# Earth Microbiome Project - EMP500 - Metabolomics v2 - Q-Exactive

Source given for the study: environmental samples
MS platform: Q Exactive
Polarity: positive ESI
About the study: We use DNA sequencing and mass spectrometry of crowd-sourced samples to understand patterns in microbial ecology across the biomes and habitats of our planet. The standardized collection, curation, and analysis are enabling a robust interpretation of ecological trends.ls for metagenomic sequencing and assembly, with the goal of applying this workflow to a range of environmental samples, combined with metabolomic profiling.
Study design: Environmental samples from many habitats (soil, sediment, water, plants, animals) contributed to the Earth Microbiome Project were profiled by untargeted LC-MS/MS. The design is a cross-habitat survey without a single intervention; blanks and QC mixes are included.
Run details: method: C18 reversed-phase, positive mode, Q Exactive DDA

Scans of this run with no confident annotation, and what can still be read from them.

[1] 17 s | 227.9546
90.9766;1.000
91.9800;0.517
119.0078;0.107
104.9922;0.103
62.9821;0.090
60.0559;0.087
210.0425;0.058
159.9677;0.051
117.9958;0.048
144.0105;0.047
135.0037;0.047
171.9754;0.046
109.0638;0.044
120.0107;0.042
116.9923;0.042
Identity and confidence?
Likely inorganic or metal-containing ion. This scan alone may not settle the call. Confidence 0.78.

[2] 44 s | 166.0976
166.0975;1.000 precursor
124.0868;0.543 C6H10N3+ (loss of C2H2O)
148.0865;0.233 C8H10N3+ (loss of H2O)
96.0556;0.165 C4H6N3+ (loss of C4H6O)
142.9668;0.160
110.0712;0.103 C5H8N3+ (loss of C3H4O)
124.1120;0.083
123.0790;0.079 C6H9N3+•
120.0805;0.078
138.1275;0.075
60.0560;0.048
124.0511;0.043 C5H6N3O+ (loss of C3H6)
153.0745;0.041
66.9610;0.039
Identity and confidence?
Ion C8H12N3O+, likely [M+H]+ of C8H11N3O; structure open. Confidence 0.88.
Ranked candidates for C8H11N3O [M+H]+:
  0.06 CC(=O)Nc1cc(C)cc(N)n1 (in silico)
  0.05 CC(=O)Nc1c(N)cccc1N (in silico)
  0.04 CC(=O)Nc1nc(N)ccc1C (in silico)
  0.85 other

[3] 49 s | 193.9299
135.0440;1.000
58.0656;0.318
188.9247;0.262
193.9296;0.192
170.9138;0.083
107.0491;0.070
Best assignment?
Not annotated.

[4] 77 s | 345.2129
175.1188;1.000 C6H15N4O2+ (loss of C9H14O3)
345.2097;0.327 precursor
175.1428;0.296
70.0654;0.259 C4H8N+
60.0561;0.249
172.0607;0.242 C7H10NO4+ (loss of C8H19N3O)
130.0973;0.200 C5H12N3O+
84.0811;0.107 C5H10N+
130.0863;0.102 C6H12NO2+
158.0920;0.100 C6H12N3O2+ (loss of C9H17NO3)
116.0706;0.075 C5H10NO2+
98.0962;0.062 C6H12N+
159.8901;0.060
153.0438;0.054
177.0052;0.049
137.0594;0.044 C8H9O2+
112.1401;0.043
112.0870;0.043 C5H10N3+
Identity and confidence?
Ion formula probably C15H29N4O5+. Confidence 0.66.
Ranked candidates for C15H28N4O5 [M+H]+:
  0.14 N=C(N)NCCCC(NC(=O)CCCCCCCC(=O)O)C(=O)O (in silico)
  0.86 other

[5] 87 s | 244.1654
212.1393;1.000 C10H18N3O2+ (loss of CH4O)
170.1175;0.649 C9H16NO2+ (loss of C2H6N2O)
60.0561;0.304
135.0802;0.171 C9H11O+ (loss of C2H11N3O2)
152.1067;0.151 C9H14NO+ (loss of C2H8N2O2)
93.0698;0.146 C7H9+ (loss of C4H13N3O3)
244.1662;0.139 precursor
153.0908;0.108 C9H13O2+ (loss of C2H9N3O)
102.0911;0.084 C5H12NO+ (loss of C6H10N2O2)
107.0853;0.074 C8H11+ (loss of C3H11N3O3)
195.1149;0.040
Best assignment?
Ion formula probably C11H22N3O3+. Confidence 0.51.

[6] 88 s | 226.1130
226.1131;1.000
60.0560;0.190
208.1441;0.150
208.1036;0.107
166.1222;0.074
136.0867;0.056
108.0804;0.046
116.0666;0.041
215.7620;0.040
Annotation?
Mass differences fit H2O to 208.1036. By mass alone: 166.1222 C10H16NO+, 136.0867 C7H10N3+.

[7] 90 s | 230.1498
60.0560;1.000
230.1499;0.739 precursor
100.0502;0.243 C3H6N3O+ (loss of C7H14O2)
107.0853;0.064 C8H11+ (loss of C2H9N3O3)
210.9216;0.060
Identity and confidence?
Ion C10H20N3O3+, likely [M+H]+ of C10H19N3O3; structure open. Confidence 0.72.
Ranked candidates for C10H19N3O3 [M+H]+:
  0.15 N=C(N)NC(=O)CCCCCCCC(=O)O (in silico)
  0.85 other

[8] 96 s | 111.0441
111.0441;1.000 precursor
83.0493;0.546 C5H7O+ (loss of CO)
93.0335;0.240 C6H5O+ (loss of H2O)
70.9422;0.178
55.0548;0.100 C4H7+ (loss of C2O2)
88.9525;0.094
93.0702;0.078
88.0043;0.063
55.0183;0.057 C3H3O+ (loss of C3H4O)
69.9342;0.053
91.0543;0.045
56.9653;0.040
65.0390;0.034 C5H5+ (loss of CH2O2)
69.0702;0.028
87.0041;0.027
Which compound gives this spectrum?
Ion C6H7O2+, likely [M+H]+ of C6H6O2; structure open. Confidence 0.87.
Ranked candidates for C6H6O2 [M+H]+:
  0.04 cyclohex-3-ene-1,2-dione, O=C1C=CCCC1=O
  0.03 2-methylidenecyclopentane-1,3-dione, C=C1C(=O)CCC1=O
  0.03 2-ethenyl-2H-furan-5-one, C=CC1C=CC(=O)O1
  0.90 other

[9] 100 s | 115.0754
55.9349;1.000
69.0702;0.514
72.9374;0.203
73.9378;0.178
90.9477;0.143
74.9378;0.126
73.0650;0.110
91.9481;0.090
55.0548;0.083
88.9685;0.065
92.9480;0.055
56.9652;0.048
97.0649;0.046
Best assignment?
Ion C6H11O2+, likely [M+H]+ of C6H10O2; structure open. Much of the strong signal is not assigned to this ion.

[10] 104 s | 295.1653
295.1649;1.000 precursor
161.1074;0.213 C10H13N2+ (loss of C5H10O4)
135.0438;0.140 C8H7O2+ (loss of C7H16N2O2)
277.1222;0.075
What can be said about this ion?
Ion C15H23N2O4+, likely [M+H]+ of C15H22N2O4; structure open. This scan alone may not settle the call. Confidence 0.75.
Ranked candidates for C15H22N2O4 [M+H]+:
  0.12 H-Tyr-Leu-OH, CC(C)CC(NC(=O)C(N)Cc1ccc(O)cc1)C(=O)O
  0.05 H-Tyr-Ile-OH, CCC(C)C(NC(=O)C(N)Cc1ccc(O)cc1)C(=O)O
  0.83 other

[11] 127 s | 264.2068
112.0757;1.000 C6H10NO+ (loss of C9H16N2)
70.0655;0.802 C4H8N+ (loss of C11H18N2O)
134.0965;0.457 C9H12N+ (loss of C6H14N2O)
264.2060;0.182 precursor
108.0809;0.135 C7H10N+ (loss of C8H16N2O)
169.1334;0.126 C9H17N2O+ (loss of C6H9N)
60.0561;0.040
What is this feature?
Ion C15H26N3O+, likely [M+H]+ of C15H25N3O; structure open. Confidence 0.72.

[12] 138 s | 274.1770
274.1757;1.000 precursor
140.1069;0.557 C8H14NO+ (loss of C4H10N2O3)
232.1542;0.347 C11H22NO4+ (loss of CH2N2)
95.0855;0.255 C7H11+ (loss of C5H13N3O4)
60.0561;0.229
214.1438;0.174 C11H20NO3+ (loss of CH4N2O)
97.1011;0.149 C7H13+ (loss of C5H11N3O4)
197.1165;0.079 C11H17O3+ (loss of CH7N3O)
153.0906;0.059 C9H13O2+ (loss of C3H11N3O2)
211.1324;0.057
215.1280;0.057 C11H19O4+ (loss of CH5N3)
122.0960;0.054 C8H12N+ (loss of C4H12N2O4)
165.1016;0.053 C9H13N2O+ (loss of C3H11NO3)
123.0798;0.050 C8H11O+ (loss of C4H13N3O3)
81.0699;0.039 C6H9+ (loss of C6H15N3O4)
158.1174;0.038 C8H16NO2+ (loss of C4H8N2O2)
109.0651;0.033 C7H9O+ (loss of C5H15N3O3)
99.0440;0.033 C5H7O2+ (loss of C7H17N3O2)
56.0500;0.031 C3H6N+
182.1283;0.029 C9H16N3O+ (loss of C3H8O3)
239.1378;0.028
95.0488;0.027 C6H7O+ (loss of C6H17N3O3)
171.9312;0.026
238.1788;0.026
103.0392;0.025 C4H7O3+ (loss of C8H17N3O)
55.0545;0.024 C4H7+
Which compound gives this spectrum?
Ion C12H24N3O4+, likely [M+H]+ of C12H23N3O4; structure open. Confidence 0.79.

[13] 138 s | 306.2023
274.1761;1.000 C12H24N3O4+ (loss of CH4O)
232.1542;0.336 C11H22NO4+ (loss of C2H6N2O)
140.1070;0.330 C8H14NO+ (loss of C5H14N2O4)
60.0561;0.303
95.0855;0.197 C7H11+
215.1275;0.098 C11H19O4+ (loss of C2H9N3O)
214.1438;0.090 C11H20NO3+ (loss of C2H8N2O2)
81.0700;0.076 C6H9+
103.0393;0.072 C4H7O3+
97.1012;0.057 C7H13+
147.1166;0.053 C11H15+ (loss of C2H13N3O5)
197.1179;0.042 C11H17O3+ (loss of C2H11N3O2)
Identity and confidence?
Ion formula probably C13H28N3O5+. Confidence 0.51.

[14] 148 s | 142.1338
100.1120;1.000 C6H14N+ (loss of CH2N2)
142.1339;0.249 precursor
113.9636;0.139
131.9742;0.065
72.9375;0.065
83.0857;0.052 C6H11+ (loss of CH5N3)
55.0547;0.050 C4H7+ (loss of C3H9N3)
90.9478;0.045
Annotation?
Ion C7H16N3+, likely [M+H]+ of C7H15N3; structure open. Confidence 0.87.

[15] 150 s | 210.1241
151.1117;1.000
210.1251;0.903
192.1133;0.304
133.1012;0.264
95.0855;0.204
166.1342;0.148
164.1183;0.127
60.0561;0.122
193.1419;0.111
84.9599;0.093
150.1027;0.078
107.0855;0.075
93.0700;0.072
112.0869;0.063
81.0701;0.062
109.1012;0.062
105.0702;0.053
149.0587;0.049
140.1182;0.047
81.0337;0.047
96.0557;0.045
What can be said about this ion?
Composition C10H16N3O2+; not identified further.
